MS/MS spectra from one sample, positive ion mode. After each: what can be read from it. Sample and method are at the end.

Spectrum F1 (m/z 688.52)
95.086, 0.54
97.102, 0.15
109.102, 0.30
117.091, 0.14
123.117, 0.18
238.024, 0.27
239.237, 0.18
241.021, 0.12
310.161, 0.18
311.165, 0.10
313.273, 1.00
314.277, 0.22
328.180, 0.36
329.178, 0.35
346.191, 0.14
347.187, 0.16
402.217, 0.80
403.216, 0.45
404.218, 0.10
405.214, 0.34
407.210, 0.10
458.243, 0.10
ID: By mass alone: 123.117 C9H15+, 117.091 C6H13O2+, 109.102 C8H13+, 97.102 C7H13+, 95.086 C7H11+. Elutes at 40.7 min.

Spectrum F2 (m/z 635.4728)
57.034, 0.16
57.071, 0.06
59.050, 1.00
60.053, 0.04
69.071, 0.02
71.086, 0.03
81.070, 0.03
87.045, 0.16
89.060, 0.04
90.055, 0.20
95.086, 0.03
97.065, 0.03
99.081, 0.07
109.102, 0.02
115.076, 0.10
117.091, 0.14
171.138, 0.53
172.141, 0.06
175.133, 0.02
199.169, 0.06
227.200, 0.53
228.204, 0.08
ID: By mass alone: 115.076 C6H11O2+, 99.081 C6H11O+, 90.055 C3H8NO2+, 87.045 C4H7O2+, 59.050 C3H7O+, 57.071 C4H9+, 57.034 C3H5O+. Elutes at 40.7 min.

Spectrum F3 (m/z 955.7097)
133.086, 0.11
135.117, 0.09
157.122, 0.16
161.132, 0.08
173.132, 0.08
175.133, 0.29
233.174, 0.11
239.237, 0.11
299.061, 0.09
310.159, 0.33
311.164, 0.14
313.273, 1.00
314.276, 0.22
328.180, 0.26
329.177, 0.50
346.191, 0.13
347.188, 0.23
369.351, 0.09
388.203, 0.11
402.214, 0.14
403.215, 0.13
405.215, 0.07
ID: By mass alone: 173.132 C13H17+, 135.117 C10H15+. Elutes at 40.8 min.

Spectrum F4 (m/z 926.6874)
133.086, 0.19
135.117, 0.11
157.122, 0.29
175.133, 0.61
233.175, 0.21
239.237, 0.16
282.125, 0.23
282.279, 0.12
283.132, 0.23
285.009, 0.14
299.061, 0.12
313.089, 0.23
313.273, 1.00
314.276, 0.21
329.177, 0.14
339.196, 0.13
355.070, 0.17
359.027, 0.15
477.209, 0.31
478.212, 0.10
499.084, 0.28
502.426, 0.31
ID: By mass alone: 135.117 C10H15+. Elutes at 40.8 min.

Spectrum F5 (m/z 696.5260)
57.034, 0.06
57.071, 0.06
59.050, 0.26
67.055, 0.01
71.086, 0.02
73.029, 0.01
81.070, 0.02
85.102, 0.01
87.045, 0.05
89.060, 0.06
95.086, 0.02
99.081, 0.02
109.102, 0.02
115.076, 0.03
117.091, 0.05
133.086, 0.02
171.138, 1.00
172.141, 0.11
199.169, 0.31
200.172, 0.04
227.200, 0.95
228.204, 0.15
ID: By mass alone: 117.091 C6H13O2+, 89.060 C4H9O2+, 59.050 C3H7O+, 57.071 C4H9+, 57.034 C3H5O+. Elutes at 40.8 min.

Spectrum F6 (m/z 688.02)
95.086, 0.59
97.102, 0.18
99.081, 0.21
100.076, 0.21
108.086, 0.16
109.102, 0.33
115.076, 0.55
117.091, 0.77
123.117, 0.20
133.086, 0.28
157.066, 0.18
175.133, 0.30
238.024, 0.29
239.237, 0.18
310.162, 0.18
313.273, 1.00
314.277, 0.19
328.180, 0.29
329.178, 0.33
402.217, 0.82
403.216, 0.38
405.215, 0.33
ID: By mass alone: 123.117 C9H15+, 117.091 C6H13O2+, 115.076 C6H11O2+, 109.102 C8H13+, 100.076 C5H10NO+, 99.081 C6H11O+, 97.102 C7H13+, 95.086 C7H11+. Elutes at 40.9 min.

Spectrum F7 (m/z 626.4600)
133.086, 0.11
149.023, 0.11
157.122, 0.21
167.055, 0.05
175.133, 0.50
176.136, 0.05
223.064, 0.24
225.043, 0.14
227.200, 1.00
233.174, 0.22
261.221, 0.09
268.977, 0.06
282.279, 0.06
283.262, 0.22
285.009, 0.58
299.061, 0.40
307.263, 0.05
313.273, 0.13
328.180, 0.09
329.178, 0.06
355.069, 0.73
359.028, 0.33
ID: Likely siloxane background ion. (p = 0.95). Elutes at 40.9 min.

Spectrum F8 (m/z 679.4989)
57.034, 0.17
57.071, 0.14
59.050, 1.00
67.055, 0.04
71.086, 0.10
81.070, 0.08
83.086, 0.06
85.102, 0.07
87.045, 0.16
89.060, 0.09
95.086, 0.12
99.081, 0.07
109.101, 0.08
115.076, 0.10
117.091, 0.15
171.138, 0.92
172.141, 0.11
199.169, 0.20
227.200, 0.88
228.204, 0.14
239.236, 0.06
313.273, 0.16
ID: By mass alone: 117.091 C6H13O2+, 109.101 C8H13+, 99.081 C6H11O+, 95.086 C7H11+, 89.060 C4H9O2+, 87.045 C4H7O2+, 85.102 C6H13+, 83.086 C6H11+, 81.070 C6H9+, 71.086 C5H11+, 59.050 C3H7O+, 57.071 C4H9+, 57.034 C3H5O+. Elutes at 40.9 min.

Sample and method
Source: Theonella swinhoei
Instrument: Q Exactive
Study design: Extracts of Theonella swinhoei (white chemotype) sponges from Israel and Japan were analysed by LC-MS to study production of theonellamide peptides. Runs cover whole sponge, separated cell fractions and different extraction or acquisition settings.
Preparation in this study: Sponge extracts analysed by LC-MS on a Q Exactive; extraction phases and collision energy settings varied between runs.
Project: Theonella swinhoei (white chemotype)
Accession: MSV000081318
